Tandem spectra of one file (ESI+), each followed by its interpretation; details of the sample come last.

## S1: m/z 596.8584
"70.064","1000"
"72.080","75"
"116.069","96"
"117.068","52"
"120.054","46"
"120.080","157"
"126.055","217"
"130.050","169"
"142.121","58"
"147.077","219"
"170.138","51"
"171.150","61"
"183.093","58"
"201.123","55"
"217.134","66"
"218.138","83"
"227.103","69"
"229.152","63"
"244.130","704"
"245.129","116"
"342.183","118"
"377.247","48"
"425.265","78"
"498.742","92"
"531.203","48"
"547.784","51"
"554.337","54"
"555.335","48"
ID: Fragments with one fitting formula: 171.150 C9H19N2O+, 147.077 C5H11N2O3+, 130.050 C5H8NO3+, 126.055 C6H8NO2+, 120.080 C8H10N+. No confident formula. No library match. tR 10.6 min.

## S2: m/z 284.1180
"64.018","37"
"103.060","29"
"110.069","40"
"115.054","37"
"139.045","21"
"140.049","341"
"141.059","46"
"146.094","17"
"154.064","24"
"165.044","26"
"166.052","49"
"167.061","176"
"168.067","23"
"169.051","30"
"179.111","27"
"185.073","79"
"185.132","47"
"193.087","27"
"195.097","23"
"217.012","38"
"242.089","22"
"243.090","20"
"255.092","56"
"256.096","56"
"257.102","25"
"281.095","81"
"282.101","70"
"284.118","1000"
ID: Likely formula C19H13N3 ([M+H]+, ion C19H14N3+). This scan alone may not settle the call. Estimated probability 0.82. tR 10.6 min.
Ranked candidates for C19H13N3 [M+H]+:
  Eudistomin U, c1ccc2c(-c3nccc4c3[nH]c3ccccc34)c[nH]c2c1: 0.17
  Marinoquinoline E, c1ccc2c(c1)nc(-c1c[nH]c3ccccc13)c1[nH]ccc12: 0.08
  1-(2H-indol-3-yl)-9H-pyrido[3,4-b]indole, c1ccc2c(c1)=NCC=2c1nccc2c1[nH]c1ccccc12: 0.07
  not listed: 0.68
Fragment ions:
  64.018 C4H2N+
  115.054 C9H7+ (loss of C10H7N3)
  140.049 C10H6N+ (loss of C9H8N2)
  154.064 C11H8N+ (loss of C8H6N2)
  166.052 C11H6N2+•
  167.061 C11H7N2+ (loss of C8H7N)
  255.092 C18H11N2+ (loss of CH3N)
  284.118 C19H14N3+ precursor

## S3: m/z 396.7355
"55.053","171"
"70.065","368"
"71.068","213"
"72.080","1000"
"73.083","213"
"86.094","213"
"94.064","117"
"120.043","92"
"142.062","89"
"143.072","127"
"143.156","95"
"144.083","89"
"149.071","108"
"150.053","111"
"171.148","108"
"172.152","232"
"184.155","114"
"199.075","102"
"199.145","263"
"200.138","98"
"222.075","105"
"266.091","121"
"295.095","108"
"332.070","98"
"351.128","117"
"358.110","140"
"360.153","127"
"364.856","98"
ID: Fragments with one fitting formula: 72.080 C4H10N+, 70.065 C4H8N+. No confident formula. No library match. tR 10.6 min.

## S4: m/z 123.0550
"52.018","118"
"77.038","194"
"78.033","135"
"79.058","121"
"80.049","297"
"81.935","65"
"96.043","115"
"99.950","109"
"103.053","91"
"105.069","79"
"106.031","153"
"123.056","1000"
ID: Ion formula probably C6H7N2O+. This spectrum alone may not be enough to confirm it. tR 10.6 min.

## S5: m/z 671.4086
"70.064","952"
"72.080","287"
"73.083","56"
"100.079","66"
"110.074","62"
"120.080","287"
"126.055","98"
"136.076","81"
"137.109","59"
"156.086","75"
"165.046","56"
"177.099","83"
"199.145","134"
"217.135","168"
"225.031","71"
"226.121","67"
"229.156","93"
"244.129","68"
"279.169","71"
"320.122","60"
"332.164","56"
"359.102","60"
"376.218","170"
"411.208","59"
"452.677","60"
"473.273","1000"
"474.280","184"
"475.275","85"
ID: Tentatively CC(C)CC(NC(=O)C(Cc1ccccc1)NC(=O)C1CCCN1C(=O)C1CCCN1C(=O)C(NC(=O)C(N)C(C)C)C(C)C)C(=O)O or a related isomer (C35H54N6O7, [M+H]+). Estimated probability 0.51. tR 10.6 min.
Ranked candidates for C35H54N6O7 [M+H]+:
  CC(C)CC(NC(=O)C(Cc1ccccc1)NC(=O)C1CCCN1C(=O)C1CCCN1C(=O)C(NC(=O)C(N)C(C)C)C(C)C)C(=O)O: 0.28
  CCC(C)C(NC(=O)C(Cc1ccccc1)NC(=O)C1CCCN1C(=O)C1CCCN1C(=O)C(NC(=O)C(N)C(C)C)C(C)C)C(=O)O (in silico): 0.08
  not listed: 0.64
Fragment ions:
  70.064 C4H8N+
  72.080 C4H10N+
  120.080 C8H10N+
  126.055 C6H8NO2+
  136.076 C8H10NO+
  177.099 C5H13N4O3+
  199.145 C10H19N2O2+
  217.135 C13H17N2O+
  244.129 C10H18N3O4+
  332.164 C22H22NO2+
  376.218 C15H30N5O6+
  473.273 C20H37N6O7+ (loss of C15H18)
  474.280 C20H38N6O7+•

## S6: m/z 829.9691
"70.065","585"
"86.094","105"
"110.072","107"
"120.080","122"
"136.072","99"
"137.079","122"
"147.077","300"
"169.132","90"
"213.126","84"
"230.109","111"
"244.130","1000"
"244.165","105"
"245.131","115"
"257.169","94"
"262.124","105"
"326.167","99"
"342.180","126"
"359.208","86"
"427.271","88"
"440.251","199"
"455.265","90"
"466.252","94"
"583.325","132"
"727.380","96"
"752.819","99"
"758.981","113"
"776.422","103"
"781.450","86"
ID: Fragments with one fitting formula: 147.077 C5H11N2O3+, 70.065 C4H8N+. No confident formula. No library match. tR 10.6 min.

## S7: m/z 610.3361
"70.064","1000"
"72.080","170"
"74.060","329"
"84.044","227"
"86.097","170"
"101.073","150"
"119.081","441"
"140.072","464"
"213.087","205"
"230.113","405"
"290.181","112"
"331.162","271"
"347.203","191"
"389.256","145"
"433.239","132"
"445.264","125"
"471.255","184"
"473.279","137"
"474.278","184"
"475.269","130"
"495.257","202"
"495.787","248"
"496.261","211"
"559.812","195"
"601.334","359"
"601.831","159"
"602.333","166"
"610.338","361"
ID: Fragments with one fitting formula: 119.081 C4H11N2O2+, 86.097 C5H12N+, 84.044 C4H6NO+, 74.060 C3H8NO+. No confident formula. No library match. tR 10.6 min.

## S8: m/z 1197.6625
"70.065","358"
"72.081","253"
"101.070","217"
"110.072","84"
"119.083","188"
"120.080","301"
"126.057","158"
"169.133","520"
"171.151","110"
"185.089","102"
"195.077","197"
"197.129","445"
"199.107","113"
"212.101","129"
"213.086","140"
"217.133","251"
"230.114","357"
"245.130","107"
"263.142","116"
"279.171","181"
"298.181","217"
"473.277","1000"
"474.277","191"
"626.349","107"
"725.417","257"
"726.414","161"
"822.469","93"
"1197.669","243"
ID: Fragments with one fitting formula: 169.133 C9H17N2O+, 120.080 C8H10N+, 101.070 C4H9N2O+, 72.081 C4H10N+, 70.065 C4H8N+. No confident formula. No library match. tR 10.7 min.

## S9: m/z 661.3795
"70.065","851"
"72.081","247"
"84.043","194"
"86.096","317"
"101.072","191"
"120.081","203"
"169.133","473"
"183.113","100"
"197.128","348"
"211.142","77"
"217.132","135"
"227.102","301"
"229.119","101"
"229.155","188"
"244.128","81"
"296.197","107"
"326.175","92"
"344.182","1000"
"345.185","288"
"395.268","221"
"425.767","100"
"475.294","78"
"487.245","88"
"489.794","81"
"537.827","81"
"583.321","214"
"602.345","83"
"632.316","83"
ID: Fragments with one fitting formula: 120.081 C8H10N+, 72.081 C4H10N+, 70.065 C4H8N+. No confident formula. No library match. tR 10.7 min.

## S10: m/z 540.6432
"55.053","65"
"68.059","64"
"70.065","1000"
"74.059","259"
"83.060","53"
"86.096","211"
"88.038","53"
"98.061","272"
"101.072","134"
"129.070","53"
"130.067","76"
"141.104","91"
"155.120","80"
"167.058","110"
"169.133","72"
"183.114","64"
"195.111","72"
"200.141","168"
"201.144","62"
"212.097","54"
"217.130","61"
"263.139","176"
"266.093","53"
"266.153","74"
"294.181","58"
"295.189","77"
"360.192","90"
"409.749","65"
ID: Fragments with one fitting formula: 129.070 C10H9+, 86.096 C5H12N+, 70.065 C4H8N+. No confident formula. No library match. tR 10.7 min.

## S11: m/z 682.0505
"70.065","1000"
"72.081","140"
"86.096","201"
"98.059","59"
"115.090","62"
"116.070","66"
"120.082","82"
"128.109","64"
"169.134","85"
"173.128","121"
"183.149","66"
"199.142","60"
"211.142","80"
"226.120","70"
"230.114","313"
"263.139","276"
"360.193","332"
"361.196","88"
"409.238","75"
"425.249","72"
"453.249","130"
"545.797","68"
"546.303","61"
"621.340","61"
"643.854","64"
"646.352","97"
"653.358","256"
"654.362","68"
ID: Fragments with one fitting formula: 173.128 C8H17N2O2+, 116.070 C5H10NO2+, 86.096 C5H12N+, 72.081 C4H10N+, 70.065 C4H8N+. No confident formula. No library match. tR 10.8 min.

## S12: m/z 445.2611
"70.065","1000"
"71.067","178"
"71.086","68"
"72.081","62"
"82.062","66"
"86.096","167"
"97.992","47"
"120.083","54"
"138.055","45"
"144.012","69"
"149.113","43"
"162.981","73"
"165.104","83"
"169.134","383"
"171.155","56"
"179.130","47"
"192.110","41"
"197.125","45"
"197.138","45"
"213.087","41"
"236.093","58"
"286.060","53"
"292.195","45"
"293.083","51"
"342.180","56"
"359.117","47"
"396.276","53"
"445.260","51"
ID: Fragments with one fitting formula: 169.134 C9H17N2O+, 72.081 C4H10N+, 71.086 C5H11+, 70.065 C4H8N+. No confident formula. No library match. tR 10.8 min.

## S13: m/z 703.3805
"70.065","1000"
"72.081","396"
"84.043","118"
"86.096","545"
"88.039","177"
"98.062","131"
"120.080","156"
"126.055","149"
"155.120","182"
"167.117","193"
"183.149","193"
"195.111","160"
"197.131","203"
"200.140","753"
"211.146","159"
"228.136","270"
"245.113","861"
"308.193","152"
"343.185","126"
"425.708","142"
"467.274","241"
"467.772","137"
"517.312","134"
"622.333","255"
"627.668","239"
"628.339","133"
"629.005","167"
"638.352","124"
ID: Fragments with one fitting formula: 126.055 C6H8NO2+, 120.080 C8H10N+, 88.039 C3H6NO2+, 86.096 C5H12N+, 72.081 C4H10N+, 70.065 C4H8N+. No confident formula. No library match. tR 10.9 min.

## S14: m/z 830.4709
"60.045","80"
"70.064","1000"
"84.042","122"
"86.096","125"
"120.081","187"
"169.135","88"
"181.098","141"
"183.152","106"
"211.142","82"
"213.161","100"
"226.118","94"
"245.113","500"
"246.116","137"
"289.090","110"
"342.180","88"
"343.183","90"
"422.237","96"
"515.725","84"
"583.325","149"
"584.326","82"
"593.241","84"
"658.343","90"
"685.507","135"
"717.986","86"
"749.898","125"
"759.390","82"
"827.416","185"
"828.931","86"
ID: Fragments with one fitting formula: 120.081 C8H10N+, 86.096 C5H12N+. No confident formula. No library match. tR 10.9 min.

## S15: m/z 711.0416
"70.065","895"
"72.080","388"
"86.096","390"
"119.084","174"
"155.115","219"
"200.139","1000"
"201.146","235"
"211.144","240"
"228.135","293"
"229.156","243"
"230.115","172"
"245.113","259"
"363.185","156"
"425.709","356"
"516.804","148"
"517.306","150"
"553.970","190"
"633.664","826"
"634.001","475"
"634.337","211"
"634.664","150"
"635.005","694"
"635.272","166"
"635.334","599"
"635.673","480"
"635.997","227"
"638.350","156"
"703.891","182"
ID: Fragments with one fitting formula: 86.096 C5H12N+, 70.065 C4H8N+. No confident formula. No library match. tR 10.9 min.

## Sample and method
Species: Pseudomonas aeruginosa
Mass spectrometer: timsTOF Pro
Sample: medium: LB medium; extract: methanol; method: reversed-phase C18 LC-MS, ESI positive, timsTOF Pro; strain: isolate MHH17546; material: bacterial cell pellet; time: grown to OD600 about 2
Data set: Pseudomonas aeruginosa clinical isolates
